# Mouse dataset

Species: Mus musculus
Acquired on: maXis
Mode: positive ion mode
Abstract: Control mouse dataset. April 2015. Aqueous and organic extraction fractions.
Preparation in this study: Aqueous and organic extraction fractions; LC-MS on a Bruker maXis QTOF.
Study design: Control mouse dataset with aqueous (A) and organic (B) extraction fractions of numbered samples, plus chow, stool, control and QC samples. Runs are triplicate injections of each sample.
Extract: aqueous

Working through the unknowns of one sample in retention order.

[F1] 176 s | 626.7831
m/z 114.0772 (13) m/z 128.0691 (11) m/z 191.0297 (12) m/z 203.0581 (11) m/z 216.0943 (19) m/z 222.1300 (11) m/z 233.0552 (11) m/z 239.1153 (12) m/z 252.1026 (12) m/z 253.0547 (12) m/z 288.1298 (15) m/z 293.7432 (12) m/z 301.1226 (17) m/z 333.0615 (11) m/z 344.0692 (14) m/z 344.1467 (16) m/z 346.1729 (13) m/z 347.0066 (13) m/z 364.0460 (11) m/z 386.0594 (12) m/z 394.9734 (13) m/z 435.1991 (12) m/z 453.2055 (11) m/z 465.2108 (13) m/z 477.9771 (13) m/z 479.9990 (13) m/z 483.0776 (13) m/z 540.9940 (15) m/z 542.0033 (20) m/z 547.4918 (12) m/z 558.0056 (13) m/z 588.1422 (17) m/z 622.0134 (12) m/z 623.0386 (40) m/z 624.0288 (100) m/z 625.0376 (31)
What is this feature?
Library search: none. Formula: undetermined.

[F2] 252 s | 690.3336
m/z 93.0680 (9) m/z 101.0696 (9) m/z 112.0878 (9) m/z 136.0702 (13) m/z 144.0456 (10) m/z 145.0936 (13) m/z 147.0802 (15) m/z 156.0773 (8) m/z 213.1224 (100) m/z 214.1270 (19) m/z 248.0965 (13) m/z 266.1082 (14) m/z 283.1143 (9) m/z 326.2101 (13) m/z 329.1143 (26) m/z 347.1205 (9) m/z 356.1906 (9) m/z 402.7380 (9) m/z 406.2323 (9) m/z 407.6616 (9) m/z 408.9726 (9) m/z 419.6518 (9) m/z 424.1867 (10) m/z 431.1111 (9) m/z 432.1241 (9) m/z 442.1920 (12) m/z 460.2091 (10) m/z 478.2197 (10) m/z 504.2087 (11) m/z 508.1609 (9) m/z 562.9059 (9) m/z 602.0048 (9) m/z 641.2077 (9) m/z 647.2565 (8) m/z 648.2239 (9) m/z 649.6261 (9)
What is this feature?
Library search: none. Formula: undetermined. Low-mass fragments fit 101.0696 C4H9N2O+.

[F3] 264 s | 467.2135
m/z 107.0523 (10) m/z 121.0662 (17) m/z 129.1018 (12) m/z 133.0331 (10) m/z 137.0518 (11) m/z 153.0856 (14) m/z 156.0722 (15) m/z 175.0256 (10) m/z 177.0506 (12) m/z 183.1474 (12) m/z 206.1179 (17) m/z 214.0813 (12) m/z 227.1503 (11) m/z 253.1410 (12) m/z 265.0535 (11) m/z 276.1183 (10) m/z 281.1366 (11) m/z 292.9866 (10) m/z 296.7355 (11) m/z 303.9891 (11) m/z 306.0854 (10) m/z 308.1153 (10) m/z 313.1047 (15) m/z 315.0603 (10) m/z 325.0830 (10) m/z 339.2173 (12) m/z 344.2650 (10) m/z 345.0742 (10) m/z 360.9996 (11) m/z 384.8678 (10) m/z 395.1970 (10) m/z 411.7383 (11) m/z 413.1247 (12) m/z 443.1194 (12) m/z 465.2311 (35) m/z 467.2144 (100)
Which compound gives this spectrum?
Best ion formula, uncertain: C24H32N2NaO6+. This ion alone may not settle the call.
